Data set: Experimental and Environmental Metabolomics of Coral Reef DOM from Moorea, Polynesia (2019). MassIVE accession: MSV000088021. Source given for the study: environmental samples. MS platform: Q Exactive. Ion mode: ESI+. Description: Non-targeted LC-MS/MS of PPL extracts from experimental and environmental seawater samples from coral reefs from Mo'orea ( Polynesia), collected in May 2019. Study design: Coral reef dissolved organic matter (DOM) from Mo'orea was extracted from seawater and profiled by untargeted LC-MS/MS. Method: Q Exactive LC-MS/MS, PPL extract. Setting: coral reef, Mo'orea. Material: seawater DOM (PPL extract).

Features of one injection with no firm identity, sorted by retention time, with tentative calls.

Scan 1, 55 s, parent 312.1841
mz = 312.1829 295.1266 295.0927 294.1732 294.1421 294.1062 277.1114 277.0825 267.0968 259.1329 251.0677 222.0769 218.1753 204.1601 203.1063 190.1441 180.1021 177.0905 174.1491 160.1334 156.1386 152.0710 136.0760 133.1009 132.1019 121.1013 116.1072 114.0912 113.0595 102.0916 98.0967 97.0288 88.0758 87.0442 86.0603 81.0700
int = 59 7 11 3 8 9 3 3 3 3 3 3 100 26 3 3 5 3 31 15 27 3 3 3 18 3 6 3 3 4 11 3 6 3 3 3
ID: Tentative formulas, best first: C13H30NO5S+ (74% of fragment height). The first would be C13H29NO5S as [M+H]+. If C13H30NO5S+: assigned ions: 218.1753 C11H24NO3+, 204.1601 C10H22NO3+, 180.1021 C10H14NO2+, 174.1491 C9H20NO2+, 160.1334 C8H18NO2+, 156.1386 C9H18NO+, 132.1019 C6H14NO2+, 116.1072 C6H14NO+, 98.0967 C6H12N+, 88.0758 C4H10NO+. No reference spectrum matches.

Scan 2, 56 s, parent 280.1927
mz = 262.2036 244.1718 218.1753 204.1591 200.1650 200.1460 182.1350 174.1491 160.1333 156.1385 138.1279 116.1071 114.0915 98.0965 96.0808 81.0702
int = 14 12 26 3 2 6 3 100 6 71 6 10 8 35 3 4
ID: Mass differences fit 2 H2O to 244.1718. Small ions: 174.1491 C9H20NO2+, 160.1333 C8H18NO2+, 156.1385 C9H18NO+, 138.1279 C9H16N+, 116.1071 C6H14NO+, 114.0915 C6H12NO+, 98.0965 C6H12N+. No formula scored well. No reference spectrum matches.

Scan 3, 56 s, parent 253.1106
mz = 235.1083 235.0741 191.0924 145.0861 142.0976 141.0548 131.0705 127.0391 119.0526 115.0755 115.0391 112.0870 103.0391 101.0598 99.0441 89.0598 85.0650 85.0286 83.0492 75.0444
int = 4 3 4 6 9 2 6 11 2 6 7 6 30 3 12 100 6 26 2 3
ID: Small ions: 145.0861 C7H13O3+, 142.0976 C6H12N3O+, 131.0705 C6H11O3+, 115.0755 C6H11O2+, 112.0870 C5H10N3+, 103.0391 C4H7O3+, 89.0598 C4H9O2+, 85.0650 C5H9O+. Commonly read as 89.0598 (polyethylene glycol unit), though other structures fit. Tentative formulas, best first: C10H21O5S+ (81% of fragment height). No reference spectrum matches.

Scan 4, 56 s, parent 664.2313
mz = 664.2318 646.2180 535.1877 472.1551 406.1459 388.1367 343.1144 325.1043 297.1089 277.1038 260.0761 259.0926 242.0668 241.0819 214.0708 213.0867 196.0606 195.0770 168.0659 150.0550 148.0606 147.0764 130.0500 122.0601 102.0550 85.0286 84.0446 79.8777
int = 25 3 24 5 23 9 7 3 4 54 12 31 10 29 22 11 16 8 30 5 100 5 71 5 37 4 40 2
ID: Tentatively NC(CCC(=O)NC(CCC(=O)NC(CCC(=O)O)C(=O)NC(CCC(=O)NC(CCC(=O)O)C(=O)O)C(=O)O)C(=O)O)C(=O)O or a related isomer (C25H37N5O16, [M+H]+).
Assigned peaks: 84.0446 C4H6NO+; 102.0550 C4H8NO2+; 122.0601 C7H8NO+; 130.0500 C5H8NO3+; 147.0764 C5H11N2O3+; 148.0606 C5H10NO4+; 150.0550 C8H8NO2+; 168.0659 C8H10NO3+; 195.0770 C9H11N2O3+; 196.0606 C9H10NO4+; 213.0867 C9H13N2O4+; 214.0708 C9H12NO5+; 241.0819 C10H13N2O5+; 259.0926 C10H15N2O6+; 260.0761 C10H14NO7+; 277.1038 C10H17N2O7+; 343.1144 C14H19N2O8+; 406.1459 C15H24N3O10+; 535.1877 C20H31N4O13+; 664.2318 precursor
Possible structures for C25H37N5O16 [M+H]+ (probability): gamma-Glu-gamma-Glu-gamma-Glu-gamma-Glu-Glu, NC(CCC(=O)NC(CCC(=O)NC(CCC(=O)NC(CCC(=O)NC(CCC(=O)O)C(=O)O)C(=O)O)C(=O)O)C(=O)O)C(=O)O: 23%; NC(CCC(=O)NC(CCC(=O)O)C(=O)NC(CCC(=O)NC(CCC(=O)NC(CCC(=O)O)C(=O)O)C(=O)O)C(=O)O)C(=O)O: 6%; NC(CCC(=O)NC(CCC(=O)NC(CCC(=O)O)C(=O)NC(CCC(=O)NC(CCC(=O)O)C(=O)O)C(=O)O)C(=O)O)C(=O)O: 4%; NC(CCC(=O)NC(CCC(=O)NC(CCC(=O)O)C(=O)NC(CCC(=O)O)C(=O)NC(CCC(=O)O)C(=O)O)C(=O)O)C(=O)O: 4%; other: 63%

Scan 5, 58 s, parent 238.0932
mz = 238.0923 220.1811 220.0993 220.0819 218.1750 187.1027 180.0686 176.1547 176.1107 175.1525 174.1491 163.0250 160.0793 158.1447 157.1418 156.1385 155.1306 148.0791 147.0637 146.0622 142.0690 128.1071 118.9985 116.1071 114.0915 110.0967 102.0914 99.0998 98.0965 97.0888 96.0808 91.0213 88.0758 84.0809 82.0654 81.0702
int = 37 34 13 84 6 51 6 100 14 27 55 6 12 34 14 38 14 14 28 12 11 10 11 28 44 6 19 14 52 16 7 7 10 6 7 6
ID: Mass differences fit H2O to 220.0819. Small ions: 102.0914 C5H12NO+, 96.0808 C6H10N+, 88.0758 C4H10NO+. No formula scored well. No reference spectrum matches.

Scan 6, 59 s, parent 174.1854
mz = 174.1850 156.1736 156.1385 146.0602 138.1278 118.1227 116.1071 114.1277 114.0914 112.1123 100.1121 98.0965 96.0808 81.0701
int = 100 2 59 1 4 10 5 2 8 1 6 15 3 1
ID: Likely formula C10H23NO ([M+H]+, ion C10H24NO+).

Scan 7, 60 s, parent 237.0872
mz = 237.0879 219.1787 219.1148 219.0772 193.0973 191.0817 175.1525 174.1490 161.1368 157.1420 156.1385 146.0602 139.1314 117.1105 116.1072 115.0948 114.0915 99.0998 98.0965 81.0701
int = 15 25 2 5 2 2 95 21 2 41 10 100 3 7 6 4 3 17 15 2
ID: Composition C11H13N2O4+; not identified further. A better scan would help confirm this.

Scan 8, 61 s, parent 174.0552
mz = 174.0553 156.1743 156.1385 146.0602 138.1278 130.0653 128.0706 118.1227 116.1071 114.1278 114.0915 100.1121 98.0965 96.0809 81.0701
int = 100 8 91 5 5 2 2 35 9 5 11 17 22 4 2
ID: Composition C10H8NO2+; not identified further. A better scan would help confirm this.
